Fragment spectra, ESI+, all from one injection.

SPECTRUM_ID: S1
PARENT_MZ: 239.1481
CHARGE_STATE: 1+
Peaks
89.0594 / 100 C4H9O2+ (*CCOCCO)
90.9763 / 7
133.0854 / 49 C6H13O3+ (*CCOCCOCCO)
135.0018 / 9
179.9021 / 4
197.8868 / 3
197.9249 / 4
215.9346 / 4
239.1505 / 28 C10H23O6+ precursor
Result: [M+H]+ of C10H22O6, probably pentaethylene glycol, OCCOCCOCCOCCOCCO. Confidence 0.87. It comes off at 43 s.
Ranked candidates for C10H22O6 [M+H]+: pentaethylene glycol, OCCOCCOCCOCCOCCO 0.87; other 0.13

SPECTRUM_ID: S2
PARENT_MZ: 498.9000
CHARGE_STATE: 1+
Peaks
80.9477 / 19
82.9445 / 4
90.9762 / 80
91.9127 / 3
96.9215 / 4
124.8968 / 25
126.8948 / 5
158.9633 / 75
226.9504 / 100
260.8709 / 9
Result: Probably not a sample metabolite as such: salt cluster ion, C7H3O10F6Na6+. Confidence 0.96. It comes off at 37 s.

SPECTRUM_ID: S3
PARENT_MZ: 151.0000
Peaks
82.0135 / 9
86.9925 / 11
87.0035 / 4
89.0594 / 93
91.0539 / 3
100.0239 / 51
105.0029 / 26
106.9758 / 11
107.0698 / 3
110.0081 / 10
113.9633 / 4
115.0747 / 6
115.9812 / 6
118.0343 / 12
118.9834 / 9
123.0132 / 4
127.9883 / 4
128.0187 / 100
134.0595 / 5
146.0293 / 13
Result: No annotation. It comes off at 39 s.

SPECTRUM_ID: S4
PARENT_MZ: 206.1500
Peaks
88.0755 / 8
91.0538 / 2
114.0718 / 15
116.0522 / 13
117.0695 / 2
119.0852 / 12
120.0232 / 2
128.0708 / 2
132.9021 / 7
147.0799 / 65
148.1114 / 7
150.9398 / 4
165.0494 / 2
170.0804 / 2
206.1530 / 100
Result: Fragments with one fitting formula: 148.1114 C10H14N+, 88.0755 C4H10NO+. It comes off at 42 s.

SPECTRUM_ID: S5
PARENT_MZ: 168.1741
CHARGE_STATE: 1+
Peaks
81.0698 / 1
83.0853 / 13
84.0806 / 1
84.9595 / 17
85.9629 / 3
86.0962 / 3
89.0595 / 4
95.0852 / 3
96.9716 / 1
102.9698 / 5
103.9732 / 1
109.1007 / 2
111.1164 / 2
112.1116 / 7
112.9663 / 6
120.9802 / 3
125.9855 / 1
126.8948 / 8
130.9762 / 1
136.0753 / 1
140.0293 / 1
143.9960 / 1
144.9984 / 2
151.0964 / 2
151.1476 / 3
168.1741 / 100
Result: Best ion formula, uncertain: C11H22N+. This spectrum alone may not be enough to confirm it. It comes off at 42 s.

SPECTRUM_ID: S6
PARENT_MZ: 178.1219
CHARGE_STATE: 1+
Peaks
91.0539 / 15 C7H7+ (C4H9NO lost)
119.0487 / 48 C8H7O+ (C3H9N lost)
178.1219 / 100 C11H16NO+ precursor
Result: The ion is C11H16NO+. Confidence 1.00. It comes off at 61 s.
Ranked candidates for C11H16NO [M]+: trimethyl(phenacyl)azanium, C[N+](C)(C)CC(=O)c1ccccc1 0.28; (2-formylphenyl)methyl-trimethylazanium, C[N+](C)(C)Cc1ccccc1C=O 0.18; [(E)-2-(4-hydroxyphenyl)ethenyl]-trimethylazanium, C[N+](C)(C)C=Cc1ccc(O)cc1 0.13; trimethyl-(4-methylbenzoyl)azanium, Cc1ccc(C(=O)[N+](C)(C)C)cc1 0.05; other 0.36

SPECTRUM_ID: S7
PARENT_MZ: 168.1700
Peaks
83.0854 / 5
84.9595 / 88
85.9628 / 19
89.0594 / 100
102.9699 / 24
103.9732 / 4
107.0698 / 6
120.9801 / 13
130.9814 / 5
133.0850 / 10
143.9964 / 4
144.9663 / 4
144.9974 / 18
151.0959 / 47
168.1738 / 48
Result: Not annotated. It comes off at 61 s.

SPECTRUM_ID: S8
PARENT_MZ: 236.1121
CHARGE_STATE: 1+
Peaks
159.0647 / 100 C7H11O4+ (C2H7NO2 lost)
177.0540 / 67
Result: [M+NH4]+ of C9H14O6, probably triacetin, CC(=O)OCC(COC(C)=O)OC(C)=O. Confidence 0.82. It comes off at 123 s.
Ranked candidates for C9H14O6 [M+NH4]+: triacetin, CC(=O)OCC(COC(C)=O)OC(C)=O 0.82; 1,1-diacetyloxypropan-2-yl acetate, CC(=O)OC(C)C(OC(C)=O)OC(C)=O 0.07; other 0.11

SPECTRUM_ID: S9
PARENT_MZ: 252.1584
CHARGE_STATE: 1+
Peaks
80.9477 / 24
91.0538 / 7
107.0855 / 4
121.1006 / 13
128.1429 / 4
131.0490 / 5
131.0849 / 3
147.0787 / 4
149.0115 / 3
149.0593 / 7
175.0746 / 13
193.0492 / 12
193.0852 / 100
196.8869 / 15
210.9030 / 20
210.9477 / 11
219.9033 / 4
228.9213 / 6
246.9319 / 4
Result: Neutral losses: C3H9N to 193.0852. Fragments with one fitting formula: 121.1006 C9H13+, 91.0538 C7H7+. Formula candidates: C14H22NO3+ (49% of fragment height). It comes off at 41 s.

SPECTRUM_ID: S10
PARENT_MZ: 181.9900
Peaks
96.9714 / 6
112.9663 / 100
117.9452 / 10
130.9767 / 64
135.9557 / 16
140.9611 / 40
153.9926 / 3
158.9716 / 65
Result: Likely inorganic or metal-containing ion. Confidence 0.80. It comes off at 63 s.

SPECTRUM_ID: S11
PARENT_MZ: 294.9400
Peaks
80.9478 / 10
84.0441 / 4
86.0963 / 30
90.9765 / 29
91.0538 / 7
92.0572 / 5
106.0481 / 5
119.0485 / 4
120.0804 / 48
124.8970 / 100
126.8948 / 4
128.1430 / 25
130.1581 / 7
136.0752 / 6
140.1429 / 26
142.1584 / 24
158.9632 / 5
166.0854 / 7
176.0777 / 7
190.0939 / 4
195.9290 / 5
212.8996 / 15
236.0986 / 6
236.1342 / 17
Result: Fragments with one fitting formula: 91.0538 C7H7+, 86.0963 C5H12N+. Possible markers: 86.0963 (leucine or isoleucine immonium). It comes off at 38 s.

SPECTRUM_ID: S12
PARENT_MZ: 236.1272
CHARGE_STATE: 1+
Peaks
90.9763 / 8
135.8533 / 4
149.0593 / 5 C9H9O2+ (C4H9NO lost)
159.0647 / 24
177.0540 / 93 C10H9O3+ (C3H9N lost)
177.0894 / 8 C11H13O2+ (C2H5NO lost)
194.8898 / 7
212.9005 / 14
230.9108 / 4
236.1273 / 100 C13H18NO3+ precursor
Result: The ion is C13H18NO3+. This scan alone may not settle the call. Confidence 0.94. It comes off at 41 s.

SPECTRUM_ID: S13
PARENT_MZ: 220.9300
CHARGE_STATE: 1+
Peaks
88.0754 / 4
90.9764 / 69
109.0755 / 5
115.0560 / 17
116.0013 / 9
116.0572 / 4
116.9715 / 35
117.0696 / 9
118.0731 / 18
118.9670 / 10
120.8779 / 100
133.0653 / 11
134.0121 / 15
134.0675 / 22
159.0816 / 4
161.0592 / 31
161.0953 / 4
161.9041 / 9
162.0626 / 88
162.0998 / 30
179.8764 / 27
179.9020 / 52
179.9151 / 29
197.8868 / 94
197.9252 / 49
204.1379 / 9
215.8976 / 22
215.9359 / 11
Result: Likely inorganic or metal-containing ion. This scan alone may not settle the call. Confidence 0.78. It comes off at 39 s.

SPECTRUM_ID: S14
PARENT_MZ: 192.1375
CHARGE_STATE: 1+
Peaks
105.0695 / 17 C8H9+ (C4H9NO lost)
128.0187 / 3
133.0642 / 66 C9H9O+ (C3H9N lost)
192.1374 / 100 C12H18NO+ precursor
Result: Best ion formula, uncertain: C12H18NO+. This spectrum alone may not be enough to confirm it. Confidence 0.75. It comes off at 110 s.

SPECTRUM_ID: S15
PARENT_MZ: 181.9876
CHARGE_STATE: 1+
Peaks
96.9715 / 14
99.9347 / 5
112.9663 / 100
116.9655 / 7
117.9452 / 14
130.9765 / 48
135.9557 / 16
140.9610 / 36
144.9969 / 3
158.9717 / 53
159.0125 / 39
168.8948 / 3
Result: Likely inorganic or metal-containing ion. Confidence 0.80. It comes off at 45 s.

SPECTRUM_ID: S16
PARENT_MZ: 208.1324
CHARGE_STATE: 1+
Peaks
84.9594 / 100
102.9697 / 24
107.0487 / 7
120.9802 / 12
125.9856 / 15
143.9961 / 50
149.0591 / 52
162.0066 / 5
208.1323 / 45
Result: Best ion formula, uncertain: C12H18NO2+. Some main peaks are unassigned, so the spectrum may be mixed. It comes off at 90 s.

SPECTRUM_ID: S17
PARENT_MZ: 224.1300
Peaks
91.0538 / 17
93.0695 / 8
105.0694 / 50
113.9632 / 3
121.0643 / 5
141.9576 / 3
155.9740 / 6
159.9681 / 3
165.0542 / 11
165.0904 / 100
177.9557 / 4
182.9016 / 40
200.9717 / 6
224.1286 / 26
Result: No confident match or formula. It comes off at 41 s.

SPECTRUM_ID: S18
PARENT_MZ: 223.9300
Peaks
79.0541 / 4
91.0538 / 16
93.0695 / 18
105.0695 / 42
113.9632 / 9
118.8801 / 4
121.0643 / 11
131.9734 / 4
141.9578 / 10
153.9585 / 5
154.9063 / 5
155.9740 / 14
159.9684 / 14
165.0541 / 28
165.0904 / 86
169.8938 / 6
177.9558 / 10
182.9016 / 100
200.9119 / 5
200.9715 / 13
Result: Likely inorganic or metal-containing ion. This scan alone may not settle the call. Confidence 0.78. It comes off at 43 s.

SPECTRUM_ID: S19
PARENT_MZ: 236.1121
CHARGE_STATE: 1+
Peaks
90.9763 / 5
117.0540 / 5 C5H9O3+
126.0544 / 5
149.0592 / 4
159.0646 / 100 C7H11O4+ (C2H7NO2 lost)
177.0540 / 72
194.8898 / 6
212.9000 / 4
Result: [M+NH4]+ of C9H14O6, probably triacetin, CC(=O)OCC(COC(C)=O)OC(C)=O. Confidence 0.81. It comes off at 45 s.
Ranked candidates for C9H14O6 [M+NH4]+: triacetin, CC(=O)OCC(COC(C)=O)OC(C)=O 0.81; 1,1-diacetyloxypropan-2-yl acetate, CC(=O)OC(C)C(OC(C)=O)OC(C)=O 0.07; other 0.12

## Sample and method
Mass spectrometer: Q Exactive
Sample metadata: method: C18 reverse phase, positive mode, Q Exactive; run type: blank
Dataset: Soil DOM
Repository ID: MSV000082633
